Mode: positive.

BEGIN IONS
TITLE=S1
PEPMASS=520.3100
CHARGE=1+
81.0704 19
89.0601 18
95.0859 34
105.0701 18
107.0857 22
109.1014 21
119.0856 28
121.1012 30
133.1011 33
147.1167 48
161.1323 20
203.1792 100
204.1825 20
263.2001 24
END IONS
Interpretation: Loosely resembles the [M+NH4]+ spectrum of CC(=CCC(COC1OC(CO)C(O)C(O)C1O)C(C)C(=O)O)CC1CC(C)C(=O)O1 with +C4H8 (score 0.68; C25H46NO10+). Tentative formulas, best first: C25H46NO10+ (score 0.61, explains 95%). The first would be C25H42O10 as [M+NH4]+. Assuming C25H46NO10+: main product ions: 263.2001 C17H27O2+, 203.1792 C15H23+, 161.1323 C12H17+, 147.1167 C11H15+, 121.1012 C9H13+, 119.0856 C9H11+, 109.1014 C8H13+, 107.0857 C8H11+, 105.0701 C8H9+, 95.0859 C7H11+, 89.0601 C4H9O2+, 81.0704 C6H9+. Retention time: 5.1 min.

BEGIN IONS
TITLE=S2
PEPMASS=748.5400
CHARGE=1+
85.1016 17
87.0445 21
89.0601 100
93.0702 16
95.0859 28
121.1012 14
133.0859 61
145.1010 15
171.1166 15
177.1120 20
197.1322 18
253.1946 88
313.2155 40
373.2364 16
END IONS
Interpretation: Likely formula C36H74O14 ([M+NH4]+, ion C36H78NO14+). Class: Organooxygen compounds. Retention time: 5.1 min.
Peak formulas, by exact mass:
m/z 85.1016 C6H13+
m/z 87.0445 C4H7O2+
m/z 89.0601 C4H9O2+
m/z 93.0702 C7H9+
m/z 95.0859 C7H11+
m/z 121.1012 C9H13+
m/z 145.1010 C11H13+
m/z 171.1166 C13H15+
m/z 177.1120 C8H17O4+
m/z 197.1322 C15H17+
m/z 253.1946 C19H25+
m/z 313.2155 C21H29O2+
m/z 373.2364 C23H33O4+
Chance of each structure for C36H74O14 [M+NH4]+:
CCCCCCCCCCOCCOCCOCCOCCOCCOCCOCCOCCOCCOCCOCCOCCOCCO, p=44%
other, p=56%

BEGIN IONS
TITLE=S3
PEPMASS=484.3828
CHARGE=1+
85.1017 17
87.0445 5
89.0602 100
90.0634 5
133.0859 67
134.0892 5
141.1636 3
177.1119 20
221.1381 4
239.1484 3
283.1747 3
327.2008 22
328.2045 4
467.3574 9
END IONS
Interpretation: [M+NH4]+ of C24H50O8; a weak lead is CCCCCCCCCCOCCOCCOCCOCCOCCOCCOCCO or something close to it. Class: Organooxygen compounds. Retention time: 5.2 min.
Peak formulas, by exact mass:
m/z 85.1017 C6H13+
m/z 87.0445 C4H7O2+
m/z 89.0602 C4H9O2+
m/z 177.1119 C8H17O4+
m/z 327.2008 C14H31O8+
m/z 467.3574 C24H51O8+ loss of NH3
Chance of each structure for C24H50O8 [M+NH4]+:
CCCCCCCCCCOCCOCCOCCOCCOCCOCCOCCO, p=65%
other, p=35%

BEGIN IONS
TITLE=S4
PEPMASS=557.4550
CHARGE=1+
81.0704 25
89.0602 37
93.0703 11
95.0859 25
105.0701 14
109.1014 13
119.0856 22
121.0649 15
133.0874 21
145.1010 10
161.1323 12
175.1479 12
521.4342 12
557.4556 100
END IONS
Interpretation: Best ion formula, uncertain: C36H61O4+. Retention time: 5.2 min.
Peak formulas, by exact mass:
m/z 81.0704 C6H9+
m/z 93.0703 C7H9+
m/z 95.0859 C7H11+
m/z 105.0701 C8H9+
m/z 109.1014 C8H13+
m/z 119.0856 C9H11+
m/z 121.0649 C8H9O+
m/z 145.1010 C11H13+
m/z 161.1323 C12H17+
m/z 175.1479 C13H19+
m/z 521.4342 C36H57O2+ loss of 2 H2O
m/z 557.4556 C36H61O4+ (precursor)

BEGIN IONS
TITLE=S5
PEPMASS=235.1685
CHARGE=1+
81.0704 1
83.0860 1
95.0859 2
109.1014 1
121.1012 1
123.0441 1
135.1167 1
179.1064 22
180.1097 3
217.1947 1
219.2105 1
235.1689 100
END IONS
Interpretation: [M+H]+ of C15H22O2, probably 3,5-Ditert-butyl-4-hydroxybenzaldehyde, CC(C)(C)c1cc(C=O)cc(C(C)(C)C)c1O. Retention time: 5.2 min.
Peak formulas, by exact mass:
m/z 81.0704 C6H9+
m/z 95.0859 C7H11+
m/z 109.1014 C8H13+
m/z 121.1012 C9H13+
m/z 123.0441 C7H7O2+
m/z 135.1167 C10H15+
m/z 179.1064 C11H15O2+ (*c1cc(C=O)cc(C(C)(C)C)c1O)
m/z 235.1689 C15H23O2+ (precursor)
Chance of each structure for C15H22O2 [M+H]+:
3,5-Ditert-butyl-4-hydroxybenzaldehyde, CC(C)(C)c1cc(C=O)cc(C(C)(C)C)c1O, p=88%
3,5-Di-tert-butylsalicylaldehyde, CC(C)(C)c1cc(C=O)c(O)c(C(C)(C)C)c1, p=5%
other, p=7%

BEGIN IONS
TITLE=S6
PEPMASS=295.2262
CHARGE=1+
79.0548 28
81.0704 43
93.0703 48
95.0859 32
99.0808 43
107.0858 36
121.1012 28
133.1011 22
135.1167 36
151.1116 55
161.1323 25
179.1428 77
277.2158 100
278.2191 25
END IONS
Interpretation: Likely formula C18H30O3 ([M+H]+, ion C18H31O3+). Class: Fatty Acyls. Retention time: 5.3 min.
Peak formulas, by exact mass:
m/z 79.0548 C6H7+
m/z 81.0704 C6H9+
m/z 93.0703 C7H9+
m/z 95.0859 C7H11+
m/z 99.0808 C6H11O+
m/z 107.0858 C8H11+
m/z 121.1012 C9H13+
m/z 135.1167 C10H15+
m/z 151.1116 C10H15O+
m/z 161.1323 C12H17+
m/z 179.1428 C12H19O+
m/z 277.2158 C18H29O2+ loss of H2O

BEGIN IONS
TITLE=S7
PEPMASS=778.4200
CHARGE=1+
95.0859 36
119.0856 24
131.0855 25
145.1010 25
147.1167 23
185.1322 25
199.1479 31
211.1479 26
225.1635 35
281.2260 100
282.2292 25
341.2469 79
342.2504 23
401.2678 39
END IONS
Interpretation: Low-mass fragments fit 147.1167 C11H15+, 145.1010 C11H13+, 131.0855 C10H11+, 119.0856 C9H11+, 95.0859 C7H11+. Retention time: 5.3 min.

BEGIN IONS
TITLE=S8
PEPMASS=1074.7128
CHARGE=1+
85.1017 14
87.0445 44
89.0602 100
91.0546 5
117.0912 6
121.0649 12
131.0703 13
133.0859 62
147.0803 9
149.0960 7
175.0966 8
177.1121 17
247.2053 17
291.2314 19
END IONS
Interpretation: Low-mass fragments fit 91.0546 C7H7+, 89.0602 C4H9O2+, 87.0445 C4H7O2+, 85.1017 C6H13+. Often a marker: 89.0602 (polyethylene glycol unit); isomers are possible. Retention time: 5.3 min.

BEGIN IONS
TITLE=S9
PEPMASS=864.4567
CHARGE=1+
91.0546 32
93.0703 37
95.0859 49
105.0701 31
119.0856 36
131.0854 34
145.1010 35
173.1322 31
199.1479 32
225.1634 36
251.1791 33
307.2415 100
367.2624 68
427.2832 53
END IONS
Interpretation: Low-mass fragments fit 173.1322 C13H17+, 145.1010 C11H13+, 131.0854 C10H11+, 119.0856 C9H11+, 105.0701 C8H9+, 95.0859 C7H11+, 93.0703 C7H9+, 91.0546 C7H7+. Often a marker: 91.0546 (benzyl or tropylium); isomers are possible. Retention time: 5.3 min.

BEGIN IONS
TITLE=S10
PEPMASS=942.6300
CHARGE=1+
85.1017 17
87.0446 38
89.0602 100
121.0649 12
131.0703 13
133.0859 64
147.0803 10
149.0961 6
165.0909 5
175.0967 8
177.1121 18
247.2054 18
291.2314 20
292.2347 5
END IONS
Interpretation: [M+NH4]+ of C47H88O17; a weak lead is CCCCCCCCCc1ccc(OCCOCCOCCOCCOCCOCCOCCOCCOCCOCCOCCOCCOCCOCCOCCOCCO)cc1 or something close to it. Retention time: 5.3 min.
Peak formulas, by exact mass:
m/z 85.1017 C6H13+
m/z 87.0446 C4H7O2+
m/z 89.0602 C4H9O2+
m/z 121.0649 C8H9O+
m/z 131.0703 C6H11O3+
m/z 147.0803 C10H11O+
m/z 149.0961 C10H13O+
m/z 165.0909 C10H13O2+
m/z 175.0967 C8H15O4+
m/z 177.1121 C8H17O4+
m/z 247.2054 C17H27O+
m/z 291.2314 C19H31O2+
Chance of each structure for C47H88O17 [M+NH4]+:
CCCCCCCCCc1ccc(OCCOCCOCCOCCOCCOCCOCCOCCOCCOCCOCCOCCOCCOCCOCCOCCO)cc1, p=22%
other, p=78%

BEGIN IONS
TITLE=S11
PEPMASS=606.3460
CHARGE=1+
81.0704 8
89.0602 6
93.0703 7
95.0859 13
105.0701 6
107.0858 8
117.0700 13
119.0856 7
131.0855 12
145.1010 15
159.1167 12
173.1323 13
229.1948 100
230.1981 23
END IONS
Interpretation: Low-mass fragments fit 173.1323 C13H17+, 159.1167 C12H15+, 145.1010 C11H13+, 131.0855 C10H11+, 119.0856 C9H11+, 117.0700 C9H9+, 107.0858 C8H11+, 105.0701 C8H9+, 95.0859 C7H11+, 93.0703 C7H9+, 89.0602 C4H9O2+, 81.0704 C6H9+. Retention time: 5.3 min.

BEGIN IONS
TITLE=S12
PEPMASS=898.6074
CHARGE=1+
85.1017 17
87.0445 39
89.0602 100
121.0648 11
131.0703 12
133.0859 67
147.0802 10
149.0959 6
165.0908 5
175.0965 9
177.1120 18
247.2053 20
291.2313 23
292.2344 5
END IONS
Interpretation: [M+NH4]+ of C45H84O16; a weak lead is CCCCCCCCCc1ccc(OCCOCCOCCOCCOCCOCCOCCOCCOCCOCCOCCOCCOCCOCCOCCO)cc1 or something close to it. Retention time: 5.3 min.
Peak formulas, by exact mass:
m/z 85.1017 C6H13+
m/z 87.0445 C4H7O2+
m/z 89.0602 C4H9O2+
m/z 121.0648 C8H9O+
m/z 131.0703 C6H11O3+
m/z 147.0802 C10H11O+
m/z 149.0959 C10H13O+
m/z 165.0908 C10H13O2+
m/z 175.0965 C8H15O4+
m/z 177.1120 C8H17O4+
m/z 247.2053 C17H27O+
m/z 291.2313 C19H31O2+
Chance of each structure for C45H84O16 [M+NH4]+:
CCCCCCCCCc1ccc(OCCOCCOCCOCCOCCOCCOCCOCCOCCOCCOCCOCCOCCOCCOCCO)cc1, p=39%
CCC(C)CCC(CC)c1ccc(OCCOCCOCCOCCOCCOCCOCCOCCOCCOCCOCCOCCOCCOCCOCCO)cc1, p=4%
other, p=57%

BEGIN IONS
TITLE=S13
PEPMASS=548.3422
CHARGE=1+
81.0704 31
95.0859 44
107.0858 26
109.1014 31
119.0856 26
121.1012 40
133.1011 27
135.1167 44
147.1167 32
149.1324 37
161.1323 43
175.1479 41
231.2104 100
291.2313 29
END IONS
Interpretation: Best ion formula, uncertain: C27H50NO10+. Retention time: 5.3 min.
Peak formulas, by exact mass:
m/z 81.0704 C6H9+
m/z 95.0859 C7H11+
m/z 107.0858 C8H11+
m/z 109.1014 C8H13+
m/z 119.0856 C9H11+
m/z 121.1012 C9H13+
m/z 135.1167 C10H15+
m/z 147.1167 C11H15+
m/z 149.1324 C11H17+
m/z 161.1323 C12H17+
m/z 175.1479 C13H19+
m/z 231.2104 C17H27+
m/z 291.2313 C19H31O2+

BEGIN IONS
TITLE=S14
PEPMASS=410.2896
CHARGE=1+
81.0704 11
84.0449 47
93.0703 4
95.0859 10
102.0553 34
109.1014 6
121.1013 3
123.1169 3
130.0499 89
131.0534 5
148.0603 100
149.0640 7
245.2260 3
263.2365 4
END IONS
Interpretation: Likely formula C23H39NO5 ([M+H]+, ion C23H40NO5+). Class: Carboxylic acids and derivatives. Retention time: 5.3 min.
Peak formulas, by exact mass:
m/z 81.0704 C6H9+
m/z 84.0449 C4H6NO+
m/z 95.0859 C7H11+
m/z 102.0553 C4H8NO2+
m/z 109.1014 C8H13+
m/z 130.0499 C5H8NO3+
m/z 148.0603 C5H10NO4+
m/z 263.2365 C18H31O+

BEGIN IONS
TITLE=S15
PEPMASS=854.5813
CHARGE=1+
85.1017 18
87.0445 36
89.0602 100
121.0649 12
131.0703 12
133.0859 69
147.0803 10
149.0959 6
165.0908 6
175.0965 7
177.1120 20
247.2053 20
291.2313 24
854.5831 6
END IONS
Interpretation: [M+NH4]+ of C43H80O15; a weak lead is CCCCCCCCCc1ccc(OCCOCCOCCOCCOCCOCCOCCOCCOCCOCCOCCOCCOCCOCCO)cc1 or something close to it. Class: Phenol ethers. Retention time: 5.3 min.
Peak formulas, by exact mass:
m/z 85.1017 C6H13+
m/z 87.0445 C4H7O2+
m/z 89.0602 C4H9O2+
m/z 121.0649 C8H9O+
m/z 131.0703 C6H11O3+
m/z 147.0803 C10H11O+
m/z 149.0959 C10H13O+
m/z 165.0908 C10H13O2+
m/z 175.0965 C8H15O4+
m/z 177.1120 C8H17O4+
m/z 247.2053 C17H27O+
m/z 291.2313 C19H31O2+
m/z 854.5831 C43H84NO15+ (precursor)
Chance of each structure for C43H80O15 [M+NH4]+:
CCCCCCCCCc1ccc(OCCOCCOCCOCCOCCOCCOCCOCCOCCOCCOCCOCCOCCOCCO)cc1, p=33%
CCC(C)CCC(CC)c1ccc(OCCOCCOCCOCCOCCOCCOCCOCCOCCOCCOCCOCCOCCOCCO)cc1, p=6%
CCCCCCC(C)(C)c1ccc(OCCOCCOCCOCCOCCOCCOCCOCCOCCOCCOCCOCCOCCOCCO)cc1, p=4%
other, p=57%

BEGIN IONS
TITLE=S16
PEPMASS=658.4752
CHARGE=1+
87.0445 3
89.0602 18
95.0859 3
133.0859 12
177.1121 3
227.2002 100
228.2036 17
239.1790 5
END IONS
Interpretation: [M+NH4]+ of C32H64O12; a weak lead is CCCCCCCCCCCC(=O)OCCOCCOCCOCCOCCOCCOCCOCCOCCOCCO or something close to it. Class: Fatty Acyls. Retention time: 5.3 min.
Peak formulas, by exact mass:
m/z 89.0602 C4H9O2+
m/z 227.2002 C14H27O2+
m/z 239.1790 C18H23+
Chance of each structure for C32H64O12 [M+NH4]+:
CCCCCCCCCCCC(=O)OCCOCCOCCOCCOCCOCCOCCOCCOCCOCCO, p=66%
other, p=34%

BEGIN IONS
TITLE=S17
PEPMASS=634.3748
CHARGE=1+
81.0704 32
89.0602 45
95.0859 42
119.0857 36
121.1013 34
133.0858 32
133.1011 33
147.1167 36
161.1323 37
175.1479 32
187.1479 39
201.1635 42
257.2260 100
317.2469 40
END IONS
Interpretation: Low-mass fragments fit 161.1323 C12H17+, 147.1167 C11H15+, 121.1013 C9H13+, 119.0857 C9H11+, 95.0859 C7H11+, 89.0602 C4H9O2+, 81.0704 C6H9+. Often a marker: 89.0602 (polyethylene glycol unit); isomers are possible. Retention time: 5.3 min.

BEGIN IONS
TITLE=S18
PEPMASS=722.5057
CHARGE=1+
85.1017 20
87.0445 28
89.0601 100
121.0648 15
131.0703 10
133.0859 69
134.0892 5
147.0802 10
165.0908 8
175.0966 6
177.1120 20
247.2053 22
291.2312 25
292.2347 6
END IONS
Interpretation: [M+NH4]+ of C37H68O12; a weak lead is CCCCCCCCCc1ccc(OCCOCCOCCOCCOCCOCCOCCOCCOCCOCCOCCO)cc1 or something close to it. Class: Phenol ethers. Retention time: 5.3 min.
Peak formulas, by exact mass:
m/z 85.1017 C6H13+
m/z 87.0445 C4H7O2+
m/z 89.0601 C4H9O2+
m/z 121.0648 C8H9O+
m/z 131.0703 C6H11O3+
m/z 147.0802 C10H11O+
m/z 165.0908 C10H13O2+
m/z 175.0966 C8H15O4+
m/z 177.1120 C8H17O4+
m/z 247.2053 C17H27O+
m/z 291.2312 C19H31O2+
Chance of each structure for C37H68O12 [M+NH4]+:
CCCCCCCCCc1ccc(OCCOCCOCCOCCOCCOCCOCCOCCOCCOCCOCCO)cc1, p=34%
CCCCCCC(C)(C)c1ccc(OCCOCCOCCOCCOCCOCCOCCOCCOCCOCCOCCO)cc1, p=9%
CCC(C)CCC(CC)c1ccc(OCCOCCOCCOCCOCCOCCOCCOCCOCCOCCOCCO)cc1, p=4%
other, p=53%

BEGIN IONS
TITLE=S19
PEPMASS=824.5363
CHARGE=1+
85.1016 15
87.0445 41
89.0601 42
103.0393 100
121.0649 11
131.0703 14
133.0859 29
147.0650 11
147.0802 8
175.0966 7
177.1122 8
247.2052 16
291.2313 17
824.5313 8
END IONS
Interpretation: Tentatively CCCCCCCCCc1ccc(OCCOCCOCCOCCOCCOCCOCCOCCOCCOCCOCCOCCOCC(=O)O)cc1 (C41H74O15, [M+NH4]+). This scan alone may not settle the call. Retention time: 5.3 min.
Peak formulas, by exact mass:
m/z 85.1016 C6H13+
m/z 87.0445 C4H7O2+
m/z 89.0601 C4H9O2+
m/z 103.0393 C4H7O3+
m/z 121.0649 C8H9O+
m/z 131.0703 C6H11O3+
m/z 147.0650 C6H11O4+
m/z 147.0802 C10H11O+
m/z 175.0966 C8H15O4+
m/z 177.1122 C8H17O4+
m/z 247.2052 C17H27O+
m/z 291.2313 C19H31O2+
m/z 824.5313 C41H78NO15+ (precursor)
Chance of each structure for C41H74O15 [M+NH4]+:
CCCCCCCCCc1ccc(OCCOCCOCCOCCOCCOCCOCCOCCOCCOCCOCCOCCOCC(=O)O)cc1, p=58%
CCC(C)CCC(CC)c1ccc(OCCOCCOCCOCCOCCOCCOCCOCCOCCOCCOCCOCCOCC(=O)O)cc1, p=5%
CCCCCCCCc1ccc(OCCOCCOCCOCCOCCOCCOCCOCCOCCOCCOCCOCCOCC(=O)OC)cc1, p=3%
other, p=34%

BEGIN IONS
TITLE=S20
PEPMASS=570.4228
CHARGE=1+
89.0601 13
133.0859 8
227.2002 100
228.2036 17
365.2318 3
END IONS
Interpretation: [M+NH4]+ of C28H56O10; probably CCCCCCCCCCCC(=O)OCCOCCOCCOCCOCCOCCOCCOCCO or a near isomer. Class: Fatty Acyls. Retention time: 5.3 min.
Peak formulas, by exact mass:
m/z 89.0601 C4H9O2+
m/z 227.2002 C14H27O2+
Chance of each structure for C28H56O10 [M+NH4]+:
CCCCCCCCCCCC(=O)OCCOCCOCCOCCOCCOCCOCCOCCO, p=75%
other, p=25%

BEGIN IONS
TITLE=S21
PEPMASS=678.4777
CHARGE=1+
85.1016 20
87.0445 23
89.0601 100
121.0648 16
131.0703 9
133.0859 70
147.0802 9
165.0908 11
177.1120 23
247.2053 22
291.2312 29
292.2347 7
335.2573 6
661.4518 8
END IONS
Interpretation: [M+NH4]+ of C35H64O11; a weak lead is CCCCCCCCCc1ccc(OCCOCCOCCOCCOCCOCCOCCOCCOCCOCCO)cc1 or something close to it. Class: Phenol ethers. Retention time: 5.4 min.
Peak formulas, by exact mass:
m/z 85.1016 C6H13+
m/z 87.0445 C4H7O2+
m/z 89.0601 C4H9O2+
m/z 121.0648 C8H9O+
m/z 131.0703 C6H11O3+
m/z 147.0802 C10H11O+
m/z 165.0908 C10H13O2+
m/z 177.1120 C8H17O4+
m/z 247.2053 C17H27O+
m/z 291.2312 C19H31O2+
m/z 335.2573 C21H35O3+
m/z 661.4518 C35H65O11+ loss of NH3
Chance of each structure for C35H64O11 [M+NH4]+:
CCCCCCCCCc1ccc(OCCOCCOCCOCCOCCOCCOCCOCCOCCOCCO)cc1, p=18%
CCCCCCC(C)(C)c1ccc(OCCOCCOCCOCCOCCOCCOCCOCCOCCOCCO)cc1, p=14%
CC(C)CC(C)CC(C)c1ccc(OCCOCCOCCOCCOCCOCCOCCOCCOCCOCCO)cc1, p=6%
other, p=62%

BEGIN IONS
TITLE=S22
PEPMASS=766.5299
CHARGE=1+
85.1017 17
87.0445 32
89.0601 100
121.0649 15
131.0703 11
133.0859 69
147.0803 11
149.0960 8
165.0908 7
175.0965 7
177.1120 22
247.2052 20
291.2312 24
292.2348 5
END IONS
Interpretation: [M+NH4]+ of C39H72O13; a weak lead is CCCCCCCCCc1ccc(OCCOCCOCCOCCOCCOCCOCCOCCOCCOCCOCCOCCO)cc1 or something close to it. Retention time: 5.4 min.
Peak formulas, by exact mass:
m/z 85.1017 C6H13+
m/z 87.0445 C4H7O2+
m/z 89.0601 C4H9O2+
m/z 121.0649 C8H9O+
m/z 131.0703 C6H11O3+
m/z 147.0803 C10H11O+
m/z 149.0960 C10H13O+
m/z 165.0908 C10H13O2+
m/z 175.0965 C8H15O4+
m/z 177.1120 C8H17O4+
m/z 247.2052 C17H27O+
m/z 291.2312 C19H31O2+
Chance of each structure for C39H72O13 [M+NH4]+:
CCCCCCCCCc1ccc(OCCOCCOCCOCCOCCOCCOCCOCCOCCOCCOCCOCCO)cc1, p=33%
CCCCCCC(C)(C)c1ccc(OCCOCCOCCOCCOCCOCCOCCOCCOCCOCCOCCOCCO)cc1, p=4%
other, p=63%

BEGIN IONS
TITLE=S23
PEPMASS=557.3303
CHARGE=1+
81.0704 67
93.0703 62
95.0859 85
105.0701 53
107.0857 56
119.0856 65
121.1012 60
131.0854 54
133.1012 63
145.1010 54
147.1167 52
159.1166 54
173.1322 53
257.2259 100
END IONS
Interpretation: Tentative formulas, best first: C29H49O10+ (score 0.52, explains 100%). Assuming C29H49O10+: fragment formulas: 257.2259 C19H29+, 173.1322 C13H17+, 159.1166 C12H15+, 147.1167 C11H15+, 145.1010 C11H13+, 131.0854 C10H11+, 121.1012 C9H13+, 119.0856 C9H11+, 107.0857 C8H11+, 105.0701 C8H9+, 95.0859 C7H11+, 93.0703 C7H9+, 81.0704 C6H9+. Retention time: 5.4 min.

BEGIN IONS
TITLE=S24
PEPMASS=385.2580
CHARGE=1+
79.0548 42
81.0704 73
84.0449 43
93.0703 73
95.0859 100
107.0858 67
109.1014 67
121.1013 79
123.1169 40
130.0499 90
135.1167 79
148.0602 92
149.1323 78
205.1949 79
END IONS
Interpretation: Likely formula C21H36O6 ([M+H]+, ion C21H37O6+). This scan alone may not settle the call. Retention time: 5.4 min.
Peak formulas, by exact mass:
m/z 79.0548 C6H7+
m/z 81.0704 C6H9+
m/z 93.0703 C7H9+
m/z 95.0859 C7H11+
m/z 107.0858 C8H11+
m/z 109.1014 C8H13+
m/z 121.1013 C9H13+
m/z 123.1169 C9H15+
m/z 135.1167 C10H15+
m/z 149.1323 C11H17+
m/z 205.1949 C15H25+

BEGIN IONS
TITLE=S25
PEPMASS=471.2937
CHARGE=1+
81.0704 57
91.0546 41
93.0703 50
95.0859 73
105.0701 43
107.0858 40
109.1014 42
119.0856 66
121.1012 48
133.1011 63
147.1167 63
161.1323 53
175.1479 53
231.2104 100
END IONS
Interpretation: Likely formula C25H42O8 ([M+H]+, ion C25H43O8+). Retention time: 5.4 min.
Peak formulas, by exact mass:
m/z 81.0704 C6H9+
m/z 91.0546 C7H7+
m/z 93.0703 C7H9+
m/z 95.0859 C7H11+
m/z 105.0701 C8H9+
m/z 107.0858 C8H11+
m/z 109.1014 C8H13+
m/z 119.0856 C9H11+
m/z 121.1012 C9H13+
m/z 147.1167 C11H15+
m/z 161.1323 C12H17+
m/z 175.1479 C13H19+
m/z 231.2104 C17H27+
Chance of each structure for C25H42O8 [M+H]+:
methyl (E,9S,12S,13S)-9,12,13-triacetyloxyoctadec-10-enoate, CCCCCC(OC(C)=O)C(C=CC(CCCCCCCC(=O)OC)OC(C)=O)OC(C)=O, p=18%
methyl 11,12,15-triacetyloxyoctadec-13-enoate, CCCC(C=CC(OC(C)=O)C(CCCCCCCCCC(=O)OC)OC(C)=O)OC(C)=O, p=9%
other, p=73%

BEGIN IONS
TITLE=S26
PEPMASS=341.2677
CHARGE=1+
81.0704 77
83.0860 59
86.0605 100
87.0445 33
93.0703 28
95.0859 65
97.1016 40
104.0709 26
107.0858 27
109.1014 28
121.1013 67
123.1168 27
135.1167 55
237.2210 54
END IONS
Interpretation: Composition C20H37O4+; not identified further. Retention time: 5.4 min.
Peak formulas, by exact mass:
m/z 81.0704 C6H9+
m/z 83.0860 C6H11+
m/z 87.0445 C4H7O2+
m/z 93.0703 C7H9+
m/z 95.0859 C7H11+
m/z 97.1016 C7H13+
m/z 107.0858 C8H11+
m/z 109.1014 C8H13+
m/z 121.1013 C9H13+
m/z 123.1168 C9H15+
m/z 135.1167 C10H15+
m/z 237.2210 C16H29O+

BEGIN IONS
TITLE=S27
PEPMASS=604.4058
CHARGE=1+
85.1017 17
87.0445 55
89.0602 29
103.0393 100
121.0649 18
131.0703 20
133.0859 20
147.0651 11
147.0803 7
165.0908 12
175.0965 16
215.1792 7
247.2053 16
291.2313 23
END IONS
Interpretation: [M+NH4]+ of C31H54O10; a weak lead is CCCCCCCCCc1ccc(OCCOCCOCCOCCOCCOCCOCCOCC(=O)O)cc1 or something close to it. Class: Phenol ethers. Retention time: 5.4 min.
Peak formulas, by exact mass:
m/z 85.1017 C6H13+
m/z 87.0445 C4H7O2+
m/z 89.0602 C4H9O2+
m/z 103.0393 C4H7O3+
m/z 121.0649 C8H9O+
m/z 131.0703 C6H11O3+
m/z 147.0651 C6H11O4+
m/z 147.0803 C10H11O+
m/z 165.0908 C10H13O2+
m/z 175.0965 C8H15O4+
m/z 215.1792 C16H23+
m/z 247.2053 C17H27O+
m/z 291.2313 C19H31O2+
Chance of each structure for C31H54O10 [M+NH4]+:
CCCCCCCCCc1ccc(OCCOCCOCCOCCOCCOCCOCCOCC(=O)O)cc1, p=39%
CCC(C)CCC(CC)c1ccc(OCCOCCOCCOCCOCCOCCOCCOCC(=O)O)cc1, p=5%
CCCCCCC(C)(C)c1ccc(OCCOCCOCCOCCOCCOCCOCCOCC(=O)O)cc1 (in silico), p=3%
other, p=53%

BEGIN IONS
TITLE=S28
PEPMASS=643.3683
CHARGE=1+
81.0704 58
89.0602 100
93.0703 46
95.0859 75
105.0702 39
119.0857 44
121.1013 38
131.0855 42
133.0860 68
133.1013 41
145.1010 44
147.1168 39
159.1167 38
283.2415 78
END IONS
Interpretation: Tentative formulas, best first: C33H55O12+ (score 0.49, explains 100%). Low-mass fragments fit 159.1167 C12H15+, 147.1168 C11H15+, 145.1010 C11H13+, 131.0855 C10H11+, 121.1013 C9H13+, 119.0857 C9H11+, 105.0702 C8H9+, 95.0859 C7H11+, 93.0703 C7H9+, 89.0602 C4H9O2+, 81.0704 C6H9+. Often a marker: 89.0602 (polyethylene glycol unit); isomers are possible. Retention time: 5.4 min.

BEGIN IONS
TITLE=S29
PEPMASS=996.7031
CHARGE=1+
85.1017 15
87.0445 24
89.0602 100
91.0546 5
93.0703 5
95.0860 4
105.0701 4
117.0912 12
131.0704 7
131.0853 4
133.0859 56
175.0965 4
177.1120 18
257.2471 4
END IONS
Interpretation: Likely formula C48H98O19 ([M+NH4]+, ion C48H102NO19+). Retention time: 5.4 min.
Peak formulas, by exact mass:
m/z 85.1017 C6H13+
m/z 87.0445 C4H7O2+
m/z 89.0602 C4H9O2+
m/z 91.0546 C7H7+
m/z 93.0703 C7H9+
m/z 95.0860 C7H11+
m/z 105.0701 C8H9+
m/z 117.0912 C6H13O2+
m/z 131.0704 C6H11O3+
m/z 131.0853 C10H11+
m/z 175.0965 C8H15O4+
m/z 177.1120 C8H17O4+
m/z 257.2471 C16H33O2+
Chance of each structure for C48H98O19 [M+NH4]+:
CCCCCCCCCCCCOCCOCCOCCOCCOCCOCCOCCOCCOCCOCCOCCOCCOCCOCCOCCOCCOCCOCCO, p=30%
other, p=70%

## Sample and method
Source: Homo sapiens
Mass spectrometer: Q Exactive
Preparation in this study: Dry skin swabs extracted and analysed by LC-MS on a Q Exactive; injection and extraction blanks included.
Material: skin swab, left hip (dry swab)
Time: 10 days since placement
Clinical group: post rupture
Data set: Swabs from Forensics Body Decomposition Project
